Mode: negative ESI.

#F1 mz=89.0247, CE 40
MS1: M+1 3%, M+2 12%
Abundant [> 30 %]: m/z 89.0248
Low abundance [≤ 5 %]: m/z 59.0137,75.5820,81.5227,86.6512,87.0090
Likely formula C3H6O3 ([M-H]-, ion C3H5O3-). Retention time: 4.1 min.

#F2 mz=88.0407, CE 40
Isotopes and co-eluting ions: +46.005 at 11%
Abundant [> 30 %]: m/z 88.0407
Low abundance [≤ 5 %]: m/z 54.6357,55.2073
Best ion formula, uncertain: C3H6NO2-. This scan alone may not settle the call. Retention time: 4.2 min.

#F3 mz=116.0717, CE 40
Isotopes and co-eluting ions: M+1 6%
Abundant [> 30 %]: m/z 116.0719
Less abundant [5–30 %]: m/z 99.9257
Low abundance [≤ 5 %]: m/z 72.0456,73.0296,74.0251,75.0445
The ion is C5H10NO2-. Retention time: 4.2 min.
Assigned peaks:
72.0456 C3H6NO- (loss of C2H4O)
73.0296 C3H5O2- (loss of C2H5N)
74.0251 C2H4NO2- (loss of C3H6)
75.0445 C3H7O2- (loss of C2H3N)
116.0719 C5H10NO2- (precursor)

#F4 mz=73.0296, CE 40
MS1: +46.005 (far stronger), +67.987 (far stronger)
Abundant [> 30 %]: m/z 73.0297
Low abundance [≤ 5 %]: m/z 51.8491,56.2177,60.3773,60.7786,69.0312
Best ion formula, uncertain: C3H5O2-. This scan alone may not settle the call. Retention time: 4.2 min.

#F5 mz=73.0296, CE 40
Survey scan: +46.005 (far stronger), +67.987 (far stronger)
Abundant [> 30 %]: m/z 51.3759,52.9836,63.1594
Best ion formula, uncertain: C3H5O2-. This scan alone may not settle the call. Some main peaks are unassigned, so the spectrum may be mixed. Retention time: 4.2 min.

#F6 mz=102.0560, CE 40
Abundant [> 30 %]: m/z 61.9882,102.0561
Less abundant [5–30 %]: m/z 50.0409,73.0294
The ion is C4H8NO2-. The spectrum may be mixed. Retention time: 4.2 min.

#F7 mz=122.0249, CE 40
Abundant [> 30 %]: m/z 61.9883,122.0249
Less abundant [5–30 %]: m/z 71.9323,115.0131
Best ion formula, uncertain: C6H4NO2-. This scan alone may not settle the call. Some main peaks are unassigned, so the spectrum may be mixed. Retention time: 4.3 min.

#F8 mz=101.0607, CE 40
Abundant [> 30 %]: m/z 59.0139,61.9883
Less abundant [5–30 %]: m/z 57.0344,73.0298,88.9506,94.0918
The ion is C5H9O2-. Some main peaks are unassigned, so the spectrum may be mixed. The spectrum may be mixed. Retention time: 4.3 min.

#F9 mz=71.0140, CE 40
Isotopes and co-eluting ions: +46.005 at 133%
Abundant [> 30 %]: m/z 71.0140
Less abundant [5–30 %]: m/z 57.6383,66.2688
The ion is C3H3O2-. This ion alone may not settle the call. Retention time: 4.3 min.

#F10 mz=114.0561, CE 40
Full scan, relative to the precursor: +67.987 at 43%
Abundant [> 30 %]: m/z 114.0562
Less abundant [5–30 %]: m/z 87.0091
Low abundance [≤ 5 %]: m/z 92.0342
Best ion formula, uncertain: C5H8NO2-. This scan alone may not settle the call. Retention time: 4.3 min.

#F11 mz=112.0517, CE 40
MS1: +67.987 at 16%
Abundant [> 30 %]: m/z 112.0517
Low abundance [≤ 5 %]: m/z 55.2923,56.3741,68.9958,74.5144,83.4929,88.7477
The ion is C4H6N3O-. This scan alone may not settle the call. Retention time: 4.4 min.

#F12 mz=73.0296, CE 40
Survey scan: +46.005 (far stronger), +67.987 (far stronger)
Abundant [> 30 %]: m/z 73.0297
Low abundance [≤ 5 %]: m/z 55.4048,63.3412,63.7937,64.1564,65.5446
Best ion formula, uncertain: C3H5O2-. This scan alone may not settle the call. Retention time: 4.4 min.

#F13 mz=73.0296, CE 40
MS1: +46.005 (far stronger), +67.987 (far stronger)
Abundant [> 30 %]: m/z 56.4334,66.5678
Best ion formula, uncertain: C3H5O2-. This scan alone may not settle the call. Some main peaks are unassigned, so the spectrum may be mixed. Retention time: 4.4 min.

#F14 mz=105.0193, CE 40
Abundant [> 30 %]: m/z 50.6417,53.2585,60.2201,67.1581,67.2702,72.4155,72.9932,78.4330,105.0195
The ion is C3H5O4-. This scan alone may not settle the call. Retention time: 4.4 min.

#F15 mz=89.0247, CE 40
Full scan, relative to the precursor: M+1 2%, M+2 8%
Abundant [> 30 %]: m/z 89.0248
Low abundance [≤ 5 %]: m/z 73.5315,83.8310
Best ion formula, uncertain: C3H5O3-. This scan alone may not settle the call. Retention time: 4.5 min.

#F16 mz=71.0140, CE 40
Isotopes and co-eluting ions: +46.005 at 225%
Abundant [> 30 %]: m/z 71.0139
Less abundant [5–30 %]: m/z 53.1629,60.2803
The ion is C3H3O2-. This scan alone may not settle the call. Retention time: 4.5 min.

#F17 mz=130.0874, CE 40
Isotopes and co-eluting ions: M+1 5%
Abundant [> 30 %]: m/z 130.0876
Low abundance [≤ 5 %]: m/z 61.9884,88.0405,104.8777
The ion is C6H12NO2-. Retention time: 4.5 min.

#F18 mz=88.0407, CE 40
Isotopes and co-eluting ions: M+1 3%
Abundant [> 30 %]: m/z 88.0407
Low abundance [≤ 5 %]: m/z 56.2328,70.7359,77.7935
Best ion formula, uncertain: C3H6NO2-. This scan alone may not settle the call. Retention time: 4.6 min.

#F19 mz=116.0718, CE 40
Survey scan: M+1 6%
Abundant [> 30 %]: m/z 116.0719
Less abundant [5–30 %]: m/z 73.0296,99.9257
The ion is C5H10NO2-. This scan alone may not settle the call. Retention time: 4.6 min.

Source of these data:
Source: Mus musculus
Acquired on: Thermo Q Exactive Plus Orbitrap
Preparation in this study: BMDMs extracted with cold 80:20 methanol/water; HILIC XBridge Amide column, pH 9 ammonium acetate/hydroxide and acetonitrile gradient; Q Exactive, positive/negative polarity switching, data-dependent MS2.
Study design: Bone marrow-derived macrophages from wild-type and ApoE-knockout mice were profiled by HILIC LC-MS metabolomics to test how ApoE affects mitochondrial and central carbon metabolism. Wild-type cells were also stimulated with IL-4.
Sample: treatment: untreated; genotype: ApoE knockout; material: bone marrow-derived macrophages; chromatography: HILIC; XBridge Amide (100 x 4.6mm, 3.5um)
Title: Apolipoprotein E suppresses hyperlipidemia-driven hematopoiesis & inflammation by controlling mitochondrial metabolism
